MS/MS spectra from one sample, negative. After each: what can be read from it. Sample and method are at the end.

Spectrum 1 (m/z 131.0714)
62.178, Intensität 19
63.500, Intensität 20
85.066, Intensität 100 (C5H9O- (loss of CH2O2))
131.072, Intensität 45 (C6H11O3- precursor)
-> Composition C6H11O3-; not identified further. A better scan would help confirm this. Retention 122 s. Collision energy 57.

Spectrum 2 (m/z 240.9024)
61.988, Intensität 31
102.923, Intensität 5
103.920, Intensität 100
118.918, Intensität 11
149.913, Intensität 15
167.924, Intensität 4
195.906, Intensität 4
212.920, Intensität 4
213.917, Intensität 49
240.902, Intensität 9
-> Reads as inorganic or metal-containing ion. Retention 123 s. Collision energy 57.

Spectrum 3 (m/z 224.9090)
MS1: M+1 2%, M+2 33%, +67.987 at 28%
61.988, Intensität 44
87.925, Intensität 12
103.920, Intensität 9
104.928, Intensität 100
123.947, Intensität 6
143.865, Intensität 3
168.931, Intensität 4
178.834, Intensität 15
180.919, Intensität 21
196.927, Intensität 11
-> Reads as inorganic or metal-containing ion. Retention 123 s. Collision energy 57.

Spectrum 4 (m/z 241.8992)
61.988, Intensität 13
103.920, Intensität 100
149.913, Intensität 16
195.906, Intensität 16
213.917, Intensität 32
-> Reads as inorganic or metal-containing ion. Retention 124 s. Collision energy 57.

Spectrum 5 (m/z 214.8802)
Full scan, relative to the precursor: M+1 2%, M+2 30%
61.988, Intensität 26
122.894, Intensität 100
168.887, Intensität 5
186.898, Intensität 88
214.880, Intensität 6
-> Reads as inorganic or metal-containing ion. Retention 124 s. Collision energy 57.

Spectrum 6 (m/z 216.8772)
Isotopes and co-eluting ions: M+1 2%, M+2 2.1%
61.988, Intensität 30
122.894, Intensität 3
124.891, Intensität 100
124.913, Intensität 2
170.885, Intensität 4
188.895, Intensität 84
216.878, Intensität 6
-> Reads as inorganic or metal-containing ion. Retention 124 s. Collision energy 57.

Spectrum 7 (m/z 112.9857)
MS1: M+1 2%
68.996, Intensität 100 (CF3- (loss of CO2))
112.986, Intensität 5 (C2F3O2- precursor)
-> Tentatively Trifluoroacetic acid, O=C(O)C(F)(F)F (C2HF3O2, [M-H]-). Class: Carboxylic acids and derivatives. A better scan would help confirm this. Retention 124 s. Collision energy 57.
Candidates for C2HF3O2 [M-H]-, with the chance of each: Trifluoroacetic acid, O=C(O)C(F)(F)F 0.59 | 2,2-difluoro-2-hydroxyacetyl fluoride, O=C(F)C(O)(F)F 0.05 | 3,3,4-trifluorodioxetane, FC1OOC1(F)F 0.03 | something else 0.33

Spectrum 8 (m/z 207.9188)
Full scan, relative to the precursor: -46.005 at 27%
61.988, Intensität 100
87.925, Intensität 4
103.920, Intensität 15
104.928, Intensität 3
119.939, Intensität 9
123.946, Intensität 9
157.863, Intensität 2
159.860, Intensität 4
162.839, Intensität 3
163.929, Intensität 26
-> Reads as inorganic or metal-containing ion. Retention 124 s. Collision energy 57.

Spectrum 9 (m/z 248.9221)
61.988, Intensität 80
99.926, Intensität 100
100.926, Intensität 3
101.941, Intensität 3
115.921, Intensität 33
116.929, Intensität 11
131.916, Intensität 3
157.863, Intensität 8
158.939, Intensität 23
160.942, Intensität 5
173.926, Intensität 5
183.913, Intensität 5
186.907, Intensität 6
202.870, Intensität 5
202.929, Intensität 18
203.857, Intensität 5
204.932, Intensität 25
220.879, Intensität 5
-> Reads as inorganic or metal-containing ion. Retention 125 s. Collision energy 57.

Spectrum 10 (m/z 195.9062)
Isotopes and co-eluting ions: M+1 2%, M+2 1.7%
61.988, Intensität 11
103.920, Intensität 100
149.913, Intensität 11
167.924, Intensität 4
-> Reads as inorganic or metal-containing ion. Retention 127 s. Collision energy 57.

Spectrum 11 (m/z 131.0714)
50.258, Intensität 21
54.967, Intensität 27
85.066, Intensität 100 (C5H9O- (loss of CH2O2))
126.320, Intensität 23
131.071, Intensität 52 (C6H11O3- precursor)
-> Composition C6H11O3-; not identified further. A better scan would help confirm this. Retention 127 s. Collision energy 57.

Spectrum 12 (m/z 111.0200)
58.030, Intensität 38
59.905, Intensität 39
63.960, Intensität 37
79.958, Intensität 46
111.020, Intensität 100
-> Tentative composition C4H3N2O2-. Retention 128 s. Collision energy 57.

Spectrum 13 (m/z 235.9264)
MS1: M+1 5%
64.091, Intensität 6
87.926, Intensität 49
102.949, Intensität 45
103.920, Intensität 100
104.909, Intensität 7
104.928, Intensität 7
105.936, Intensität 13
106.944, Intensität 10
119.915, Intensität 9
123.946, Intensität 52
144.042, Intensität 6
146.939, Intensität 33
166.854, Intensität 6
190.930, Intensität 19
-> Reads as inorganic or metal-containing ion. Retention 129 s. Collision energy 57.

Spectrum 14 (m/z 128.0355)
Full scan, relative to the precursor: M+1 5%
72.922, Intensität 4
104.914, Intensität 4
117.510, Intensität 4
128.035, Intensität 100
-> Composition C5H6NO3-; not identified further. A better scan would help confirm this. Retention 130 s. Collision energy 57.

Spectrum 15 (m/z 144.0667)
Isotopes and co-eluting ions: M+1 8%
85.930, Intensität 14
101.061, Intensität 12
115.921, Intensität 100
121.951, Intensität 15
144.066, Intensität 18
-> Tentative composition C6H10NO3-. A better scan would help confirm this. Some main peaks are unassigned, so the spectrum may be mixed. Retention 131 s. Collision energy 57.

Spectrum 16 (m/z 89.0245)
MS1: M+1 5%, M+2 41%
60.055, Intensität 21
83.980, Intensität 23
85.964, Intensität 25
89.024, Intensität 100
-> Tentative composition C3H5O3-. Retention 131 s. Collision energy 57.

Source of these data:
Species named by the depositors: Eggerthella lenta
Mass spectrometer: Thermo Q Exactive HF hybrid Orbitrap
Run details: arg group: R; sample: R_2243_TP4i_2; material: Bacterial culture supernatant; strain: 2243; chromatography: HILIC; ACQUITY UPLC BEH Amide (150 x 2.1mm,1.7um); time: 56
Project: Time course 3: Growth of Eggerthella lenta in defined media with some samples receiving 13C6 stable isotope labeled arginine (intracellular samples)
